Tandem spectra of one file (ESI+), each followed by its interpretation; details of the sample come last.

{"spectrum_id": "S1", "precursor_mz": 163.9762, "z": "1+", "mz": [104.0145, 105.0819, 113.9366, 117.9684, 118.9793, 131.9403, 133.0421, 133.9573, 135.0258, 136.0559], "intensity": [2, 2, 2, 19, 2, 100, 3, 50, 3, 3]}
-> Likely inorganic or metal-containing ion. This scan alone may not settle the call. (p = 0.73). Retention 18.5 min.

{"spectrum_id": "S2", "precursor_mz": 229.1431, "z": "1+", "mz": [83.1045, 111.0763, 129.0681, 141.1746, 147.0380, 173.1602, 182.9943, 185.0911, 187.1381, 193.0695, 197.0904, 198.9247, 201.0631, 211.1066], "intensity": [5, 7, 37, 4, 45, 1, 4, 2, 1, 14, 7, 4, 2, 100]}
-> Ion formula probably C12H21O4+. This scan alone may not settle the call. Some main peaks are unassigned, so the spectrum may be mixed. Retention 18.5 min.

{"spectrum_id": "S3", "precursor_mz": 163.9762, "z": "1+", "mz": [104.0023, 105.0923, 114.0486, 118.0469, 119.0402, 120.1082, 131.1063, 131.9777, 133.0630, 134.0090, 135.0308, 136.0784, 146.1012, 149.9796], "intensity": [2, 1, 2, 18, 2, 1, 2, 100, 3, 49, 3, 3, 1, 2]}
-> Likely inorganic or metal-containing ion. This scan alone may not settle the call. (p = 0.72). Retention 18.6 min.

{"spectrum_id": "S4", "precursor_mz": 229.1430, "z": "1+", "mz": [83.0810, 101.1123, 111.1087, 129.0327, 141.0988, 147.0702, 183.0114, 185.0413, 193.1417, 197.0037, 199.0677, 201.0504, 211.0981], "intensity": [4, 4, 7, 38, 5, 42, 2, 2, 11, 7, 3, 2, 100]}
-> The ion is C12H21O4+. This scan alone may not settle the call. Some main peaks are unassigned, so the spectrum may be mixed. Retention 18.6 min.

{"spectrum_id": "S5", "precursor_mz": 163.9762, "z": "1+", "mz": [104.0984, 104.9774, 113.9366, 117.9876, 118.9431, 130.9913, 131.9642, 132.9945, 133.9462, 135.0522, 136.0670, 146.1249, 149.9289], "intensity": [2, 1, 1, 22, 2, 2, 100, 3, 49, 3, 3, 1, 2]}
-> Likely iron adduct ion: FeC3H8O4+. This scan alone may not settle the call. (p = 0.83). Retention 18.6 min.

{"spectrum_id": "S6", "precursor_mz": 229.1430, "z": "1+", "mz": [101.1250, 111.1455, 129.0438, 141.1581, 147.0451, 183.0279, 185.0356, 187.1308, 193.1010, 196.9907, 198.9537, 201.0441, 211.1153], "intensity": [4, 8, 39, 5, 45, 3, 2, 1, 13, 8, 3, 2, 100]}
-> Ion formula probably C12H21O4+. This scan alone may not settle the call. Some main peaks are unassigned, so the spectrum may be mixed. Retention 18.6 min.

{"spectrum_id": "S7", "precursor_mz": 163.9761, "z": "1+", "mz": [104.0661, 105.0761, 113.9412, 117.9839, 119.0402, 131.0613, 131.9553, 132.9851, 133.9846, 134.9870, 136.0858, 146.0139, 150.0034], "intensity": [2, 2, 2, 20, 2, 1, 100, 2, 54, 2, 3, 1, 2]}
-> Likely inorganic or metal-containing ion. This scan alone may not settle the call. (p = 0.70). Retention 18.6 min.

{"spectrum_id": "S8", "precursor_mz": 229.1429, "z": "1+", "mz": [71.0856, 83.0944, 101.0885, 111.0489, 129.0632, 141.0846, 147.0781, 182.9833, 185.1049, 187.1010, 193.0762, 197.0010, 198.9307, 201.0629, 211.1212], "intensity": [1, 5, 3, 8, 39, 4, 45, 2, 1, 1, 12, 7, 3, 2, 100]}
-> Ion formula probably C12H21O4+. This scan alone may not settle the call. Some main peaks are unassigned, so the spectrum may be mixed. Retention 18.6 min.

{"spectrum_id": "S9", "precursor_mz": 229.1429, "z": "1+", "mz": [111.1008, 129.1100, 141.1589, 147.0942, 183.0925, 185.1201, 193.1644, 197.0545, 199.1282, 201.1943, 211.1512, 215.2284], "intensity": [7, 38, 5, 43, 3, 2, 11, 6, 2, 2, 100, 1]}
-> The ion is C12H21O4+. This scan alone may not settle the call. Some main peaks are unassigned, so the spectrum may be mixed. Retention 18.6 min.

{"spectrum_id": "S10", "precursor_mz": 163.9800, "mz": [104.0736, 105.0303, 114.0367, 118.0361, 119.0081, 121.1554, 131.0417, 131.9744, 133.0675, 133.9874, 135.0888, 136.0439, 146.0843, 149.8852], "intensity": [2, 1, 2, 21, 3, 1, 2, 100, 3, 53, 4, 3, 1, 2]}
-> Likely inorganic or metal-containing ion. (p = 0.80). Retention 18.6 min.

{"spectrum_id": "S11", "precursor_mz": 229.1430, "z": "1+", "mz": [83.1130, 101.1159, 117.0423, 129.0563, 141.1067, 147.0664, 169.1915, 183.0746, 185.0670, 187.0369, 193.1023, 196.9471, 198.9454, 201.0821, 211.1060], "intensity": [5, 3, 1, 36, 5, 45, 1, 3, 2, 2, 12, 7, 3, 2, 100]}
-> The ion is C12H21O4+. This scan alone may not settle the call. Some main peaks are unassigned, so the spectrum may be mixed. Retention 18.6 min.

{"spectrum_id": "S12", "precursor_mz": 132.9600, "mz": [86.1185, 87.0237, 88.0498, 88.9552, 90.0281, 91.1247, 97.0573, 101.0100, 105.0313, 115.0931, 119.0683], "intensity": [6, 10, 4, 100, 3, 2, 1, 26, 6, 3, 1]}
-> Likely inorganic or metal-containing ion. This scan alone may not settle the call. (p = 0.78). Retention 18.6 min.

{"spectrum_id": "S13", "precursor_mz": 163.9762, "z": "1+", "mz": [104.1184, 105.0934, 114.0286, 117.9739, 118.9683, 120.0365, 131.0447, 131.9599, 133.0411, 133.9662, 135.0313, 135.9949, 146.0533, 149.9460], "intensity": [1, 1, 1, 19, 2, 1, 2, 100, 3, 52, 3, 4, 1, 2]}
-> Likely inorganic or metal-containing ion. (p = 0.65). Retention 18.6 min.

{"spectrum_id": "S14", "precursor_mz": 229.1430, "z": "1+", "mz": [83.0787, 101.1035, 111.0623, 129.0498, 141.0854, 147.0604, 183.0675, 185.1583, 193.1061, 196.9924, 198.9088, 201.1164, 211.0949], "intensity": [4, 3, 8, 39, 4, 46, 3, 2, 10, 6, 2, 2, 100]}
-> The ion is C12H21O4+. This scan alone may not settle the call. Some main peaks are unassigned, so the spectrum may be mixed. Retention 18.6 min.

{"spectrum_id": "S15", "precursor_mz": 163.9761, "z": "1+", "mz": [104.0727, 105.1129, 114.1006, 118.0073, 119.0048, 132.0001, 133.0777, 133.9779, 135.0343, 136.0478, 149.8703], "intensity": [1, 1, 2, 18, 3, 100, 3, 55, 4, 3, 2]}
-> Likely inorganic or metal-containing ion. This scan alone may not settle the call. (p = 0.73). Retention 18.7 min.

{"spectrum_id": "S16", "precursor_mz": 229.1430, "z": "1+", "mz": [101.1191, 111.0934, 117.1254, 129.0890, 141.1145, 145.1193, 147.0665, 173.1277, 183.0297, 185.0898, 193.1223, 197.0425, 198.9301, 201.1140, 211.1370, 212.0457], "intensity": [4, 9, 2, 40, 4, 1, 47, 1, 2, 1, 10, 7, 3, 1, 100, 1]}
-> Ion formula probably C12H21O4+. This scan alone may not settle the call. Some main peaks are unassigned, so the spectrum may be mixed. Retention 18.7 min.

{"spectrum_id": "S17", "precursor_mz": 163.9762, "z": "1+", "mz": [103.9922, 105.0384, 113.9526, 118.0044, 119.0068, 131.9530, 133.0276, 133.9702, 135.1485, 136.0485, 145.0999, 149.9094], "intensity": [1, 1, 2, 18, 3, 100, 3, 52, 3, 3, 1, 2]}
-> Likely inorganic or metal-containing ion. This scan alone may not settle the call. (p = 0.72). Retention 18.7 min.

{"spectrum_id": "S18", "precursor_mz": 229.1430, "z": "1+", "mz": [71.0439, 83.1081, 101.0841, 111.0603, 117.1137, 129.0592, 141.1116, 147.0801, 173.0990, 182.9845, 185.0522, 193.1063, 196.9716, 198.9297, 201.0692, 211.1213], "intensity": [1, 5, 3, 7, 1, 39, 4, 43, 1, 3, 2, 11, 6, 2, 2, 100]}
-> Ion formula probably C12H21O4+. This scan alone may not settle the call. Some main peaks are unassigned, so the spectrum may be mixed. Retention 18.7 min.

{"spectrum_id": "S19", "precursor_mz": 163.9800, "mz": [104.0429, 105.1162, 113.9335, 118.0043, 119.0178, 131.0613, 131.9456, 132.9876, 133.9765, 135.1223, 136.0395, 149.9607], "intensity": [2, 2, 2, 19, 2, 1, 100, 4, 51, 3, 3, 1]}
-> Likely iron adduct ion: FeC6H6NO+. This scan alone may not settle the call. (p = 0.89). Retention 18.7 min.

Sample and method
Source: Homo sapiens
Acquired on: LTQ Orbitrap Velos (Thermo Scientific)
Preparation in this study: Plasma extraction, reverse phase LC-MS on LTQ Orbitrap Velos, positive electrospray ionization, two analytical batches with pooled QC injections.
Sample metadata: material: maternal plasma
Dataset: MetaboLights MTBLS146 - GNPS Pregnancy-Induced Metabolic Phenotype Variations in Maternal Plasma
Keywords: Homo sapiens
Accession: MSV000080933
